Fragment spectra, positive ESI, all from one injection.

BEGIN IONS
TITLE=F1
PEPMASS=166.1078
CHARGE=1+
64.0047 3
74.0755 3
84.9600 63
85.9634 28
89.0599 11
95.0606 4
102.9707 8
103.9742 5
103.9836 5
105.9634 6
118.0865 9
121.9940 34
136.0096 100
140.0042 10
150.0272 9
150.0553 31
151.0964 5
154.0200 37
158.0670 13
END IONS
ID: Ion formula probably C6H16NO4+. This spectrum alone may not be enough to confirm it. Much of the strong signal is not assigned to this ion. Elutes at 3.1 min.

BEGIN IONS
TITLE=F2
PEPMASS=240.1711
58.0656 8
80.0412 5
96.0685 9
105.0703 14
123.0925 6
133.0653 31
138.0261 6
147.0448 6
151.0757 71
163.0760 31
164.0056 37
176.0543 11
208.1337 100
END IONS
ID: Fragments with one fitting formula: 151.0757 C9H11O2+, 123.0925 C7H11N2+, 105.0703 C8H9+, 58.0656 C3H8N+. No formula scored well. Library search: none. Elutes at 12.0 min.

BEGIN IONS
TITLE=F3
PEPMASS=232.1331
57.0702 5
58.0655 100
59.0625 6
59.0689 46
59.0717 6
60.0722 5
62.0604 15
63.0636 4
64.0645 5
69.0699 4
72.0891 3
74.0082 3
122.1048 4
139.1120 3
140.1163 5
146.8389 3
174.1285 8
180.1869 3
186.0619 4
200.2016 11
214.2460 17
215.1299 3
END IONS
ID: Ion formula probably C14H18NO2+. (p = 0.55). Elutes at 17.4 min.

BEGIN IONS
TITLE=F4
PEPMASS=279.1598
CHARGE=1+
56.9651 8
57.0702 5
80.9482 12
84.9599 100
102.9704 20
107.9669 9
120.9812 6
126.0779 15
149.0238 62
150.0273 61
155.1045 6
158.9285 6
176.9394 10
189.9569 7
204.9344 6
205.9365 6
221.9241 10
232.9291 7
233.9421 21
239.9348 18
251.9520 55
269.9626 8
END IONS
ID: Fragments: 149.0238 C8H5O3+, 57.0702 C4H9+. Ion formula probably C16H23O4+. Much of the strong signal is not assigned to this ion. Elutes at 3.0 min.

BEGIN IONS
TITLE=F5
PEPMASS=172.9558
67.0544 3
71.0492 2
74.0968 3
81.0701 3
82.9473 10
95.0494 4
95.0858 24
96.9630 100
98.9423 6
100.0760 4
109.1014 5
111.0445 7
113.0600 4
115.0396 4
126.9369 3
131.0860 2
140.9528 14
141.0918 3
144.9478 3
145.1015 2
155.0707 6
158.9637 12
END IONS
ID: No formula scored well. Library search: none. Elutes at 13.9 min.

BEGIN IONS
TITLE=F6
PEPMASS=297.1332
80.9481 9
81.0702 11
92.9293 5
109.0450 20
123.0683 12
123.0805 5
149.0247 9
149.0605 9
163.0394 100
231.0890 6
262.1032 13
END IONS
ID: Fragments with one fitting formula: 123.0805 C8H11O+, 81.0702 C6H9+. Candidate ion formulas, none certain: C15H21O6+ (score 0.17, explains 45%). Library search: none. Elutes at 12.6 min.

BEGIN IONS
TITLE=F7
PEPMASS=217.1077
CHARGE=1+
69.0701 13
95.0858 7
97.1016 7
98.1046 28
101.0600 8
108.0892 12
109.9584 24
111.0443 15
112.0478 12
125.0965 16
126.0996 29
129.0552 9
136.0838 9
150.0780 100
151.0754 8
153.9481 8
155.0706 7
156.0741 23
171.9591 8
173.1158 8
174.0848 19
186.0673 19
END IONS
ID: Ion formula probably C10H17O5+. This spectrum alone may not be enough to confirm it. Much of the strong signal is not assigned to this ion. Elutes at 12.6 min.

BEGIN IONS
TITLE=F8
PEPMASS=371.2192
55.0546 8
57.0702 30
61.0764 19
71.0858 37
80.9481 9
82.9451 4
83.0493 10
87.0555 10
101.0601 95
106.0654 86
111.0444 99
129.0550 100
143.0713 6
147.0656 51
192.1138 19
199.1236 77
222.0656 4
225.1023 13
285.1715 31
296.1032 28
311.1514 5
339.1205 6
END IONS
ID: Ion formula probably C19H27N6O2+. (p = 0.79). Elutes at 14.4 min.

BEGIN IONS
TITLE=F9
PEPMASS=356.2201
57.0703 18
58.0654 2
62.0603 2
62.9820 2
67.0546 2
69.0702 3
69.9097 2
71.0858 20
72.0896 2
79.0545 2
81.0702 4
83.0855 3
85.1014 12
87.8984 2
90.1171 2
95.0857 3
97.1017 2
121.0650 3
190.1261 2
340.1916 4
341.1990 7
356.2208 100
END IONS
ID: Fragments with one fitting formula: 121.0650 C8H9O+, 95.0857 C7H11+, 85.1014 C6H13+, 83.0855 C6H11+, 81.0702 C6H9+, 71.0858 C5H11+, 69.0702 C5H9+, 57.0703 C4H9+. No formula scored well. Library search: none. Elutes at 18.3 min.

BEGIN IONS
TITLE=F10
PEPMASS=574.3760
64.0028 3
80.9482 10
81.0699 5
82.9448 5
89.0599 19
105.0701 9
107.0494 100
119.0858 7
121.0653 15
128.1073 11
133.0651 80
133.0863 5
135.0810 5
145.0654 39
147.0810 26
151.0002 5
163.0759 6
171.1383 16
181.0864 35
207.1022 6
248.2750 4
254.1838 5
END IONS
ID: Fragments with one fitting formula: 171.1383 C10H19O2+, 128.1073 C7H14NO+, 121.0653 C8H9O+, 119.0858 C9H11+, 107.0494 C7H7O+, 105.0701 C8H9+, 89.0599 C4H9O2+, 81.0699 C6H9+. Often a marker: 89.0599 (polyethylene glycol unit); isomers are possible. Candidate ion formulas, none certain: C33H52NO7+ (score 0.74, explains 88%). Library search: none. Elutes at 16.3 min.

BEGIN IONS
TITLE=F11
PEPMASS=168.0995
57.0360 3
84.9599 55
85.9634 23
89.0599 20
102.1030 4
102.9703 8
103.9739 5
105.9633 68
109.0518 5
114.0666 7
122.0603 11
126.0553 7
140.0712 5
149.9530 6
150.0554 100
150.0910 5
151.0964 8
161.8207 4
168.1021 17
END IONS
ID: Fragments with one fitting formula: 122.0603 C7H8NO+, 114.0666 C4H8N3O+, 89.0599 C4H9O2+. Often a marker: 89.0599 (polyethylene glycol unit); isomers are possible. No formula scored well. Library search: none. Elutes at 4.0 min.

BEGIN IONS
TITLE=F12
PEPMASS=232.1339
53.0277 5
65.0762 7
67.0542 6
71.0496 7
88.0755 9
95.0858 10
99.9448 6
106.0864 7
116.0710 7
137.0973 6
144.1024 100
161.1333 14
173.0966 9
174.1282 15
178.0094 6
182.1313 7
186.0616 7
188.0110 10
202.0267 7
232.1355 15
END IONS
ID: Ion formula probably C14H18NO2+. (p = 0.65). Elutes at 14.2 min.

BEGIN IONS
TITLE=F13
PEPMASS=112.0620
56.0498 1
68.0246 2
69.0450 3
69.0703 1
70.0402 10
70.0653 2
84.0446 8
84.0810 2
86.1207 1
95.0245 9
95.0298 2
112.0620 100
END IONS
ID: [M+H]+ of C3H5N5; best candidate, uncertain: 1,3,5-Triazine-2,4-diamine, Nc1ncnc(N)n1. Elutes at 2.2 min.

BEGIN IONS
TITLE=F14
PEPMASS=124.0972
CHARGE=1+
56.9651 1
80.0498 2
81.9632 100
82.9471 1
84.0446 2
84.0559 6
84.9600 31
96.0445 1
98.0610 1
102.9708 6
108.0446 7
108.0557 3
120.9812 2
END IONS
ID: No formula scored well. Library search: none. Elutes at 4.8 min.

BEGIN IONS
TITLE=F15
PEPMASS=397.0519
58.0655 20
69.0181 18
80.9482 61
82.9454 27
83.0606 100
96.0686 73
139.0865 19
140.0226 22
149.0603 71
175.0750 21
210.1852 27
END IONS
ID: Fragments with one fitting formula: 139.0865 C7H11N2O+, 83.0606 C4H7N2+, 58.0655 C3H8N+. No formula scored well. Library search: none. Elutes at 14.1 min.

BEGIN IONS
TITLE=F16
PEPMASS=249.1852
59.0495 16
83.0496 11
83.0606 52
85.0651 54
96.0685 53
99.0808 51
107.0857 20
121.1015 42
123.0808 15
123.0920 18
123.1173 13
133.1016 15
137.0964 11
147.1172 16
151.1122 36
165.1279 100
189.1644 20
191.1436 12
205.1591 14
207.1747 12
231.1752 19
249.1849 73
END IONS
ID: Losses from the precursor: H2O to 231.1752, C2H2O to 207.1747, C2H4O2 to 189.1644. Ion C16H25O2+, likely [M+H]+ of C16H24O2; structure open. (p = 0.85). Elutes at 14.4 min.

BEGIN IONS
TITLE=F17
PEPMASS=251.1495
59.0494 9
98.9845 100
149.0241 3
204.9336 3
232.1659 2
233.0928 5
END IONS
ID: Ion formula probably C11H23O6+. This spectrum alone may not be enough to confirm it. Much of the strong signal is not assigned to this ion. Elutes at 6.3 min.

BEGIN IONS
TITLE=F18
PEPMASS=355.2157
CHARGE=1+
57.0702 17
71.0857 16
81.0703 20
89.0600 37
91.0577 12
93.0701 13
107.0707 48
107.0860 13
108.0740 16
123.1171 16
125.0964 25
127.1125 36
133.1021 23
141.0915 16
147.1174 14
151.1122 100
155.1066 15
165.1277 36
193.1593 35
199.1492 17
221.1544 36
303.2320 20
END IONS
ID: [M+H]+ of C16H34O6S; a weak lead is 2-(2-dodecoxyethoxy)ethyl hydrogen sulfate, CCCCCCCCCCCCOCCOCCOS(=O)(=O)O or something close to it. A better scan would help confirm this. (p = 0.67). Elutes at 17.4 min.
Structure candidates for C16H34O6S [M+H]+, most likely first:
2-(2-dodecoxyethoxy)ethyl hydrogen sulfate, CCCCCCCCCCCCOCCOCCOS(=O)(=O)O: 67%
something else: 33%

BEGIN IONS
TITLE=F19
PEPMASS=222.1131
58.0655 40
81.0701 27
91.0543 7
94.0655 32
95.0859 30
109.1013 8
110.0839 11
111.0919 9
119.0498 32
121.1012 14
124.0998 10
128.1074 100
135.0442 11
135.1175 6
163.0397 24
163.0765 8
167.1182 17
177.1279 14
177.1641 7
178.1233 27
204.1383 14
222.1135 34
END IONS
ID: Losses from the precursor: CO2 to 178.1233, C3H9N to 163.0397. Ion formula C12H16NO3+; adduct and structure open. (p = 0.98). Elutes at 13.6 min.

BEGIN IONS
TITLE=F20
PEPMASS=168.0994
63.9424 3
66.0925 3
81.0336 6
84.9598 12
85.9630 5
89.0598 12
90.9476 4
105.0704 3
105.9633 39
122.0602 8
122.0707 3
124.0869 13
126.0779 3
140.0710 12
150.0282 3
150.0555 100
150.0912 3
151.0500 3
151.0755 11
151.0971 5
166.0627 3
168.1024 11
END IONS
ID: Fragments with one fitting formula: 124.0869 C6H10N3+, 122.0602 C7H8NO+, 89.0598 C4H9O2+. No formula scored well. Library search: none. Elutes at 5.1 min.

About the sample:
Acquired on: Q Exactive
Preparation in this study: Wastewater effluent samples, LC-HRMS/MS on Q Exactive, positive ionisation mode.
Material: wastewater effluent
Method: positive mode LC-MS/MS Q Exactive
Dataset: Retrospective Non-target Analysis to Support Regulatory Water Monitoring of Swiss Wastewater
Tags: wastewater, wastewater effluent
Repository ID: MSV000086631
